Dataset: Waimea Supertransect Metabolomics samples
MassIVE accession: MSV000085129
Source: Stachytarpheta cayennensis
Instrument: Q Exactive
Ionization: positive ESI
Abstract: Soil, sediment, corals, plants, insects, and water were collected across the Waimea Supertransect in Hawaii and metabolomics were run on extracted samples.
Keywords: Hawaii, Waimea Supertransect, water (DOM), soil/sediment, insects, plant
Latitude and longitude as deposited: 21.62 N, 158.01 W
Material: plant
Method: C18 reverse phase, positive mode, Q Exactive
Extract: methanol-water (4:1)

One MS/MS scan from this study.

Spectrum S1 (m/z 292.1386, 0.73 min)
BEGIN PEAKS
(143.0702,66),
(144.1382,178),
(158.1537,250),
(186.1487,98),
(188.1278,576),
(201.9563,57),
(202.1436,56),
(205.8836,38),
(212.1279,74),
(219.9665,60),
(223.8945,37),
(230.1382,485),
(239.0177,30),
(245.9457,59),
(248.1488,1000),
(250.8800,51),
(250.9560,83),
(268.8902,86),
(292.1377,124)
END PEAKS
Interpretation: Best ion formula, uncertain: C12H22NO7+. This ion alone may not settle the call.
Annotated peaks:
292.1377 = C12H22NO7+ precursor
248.1488 = C11H22NO5+ (CO2 lost)
230.1382 = C11H20NO4+ (CH2O3 lost)
212.1279 = C11H18NO3+ (CH4O4 lost)
202.1436 = C10H20NO3+ (C2H2O4 lost)
188.1278 = C9H18NO3+
186.1487 = C10H20NO2+
158.1537 = C9H20NO+
144.1382 = C8H18NO+
143.0702 = C7H11O3+
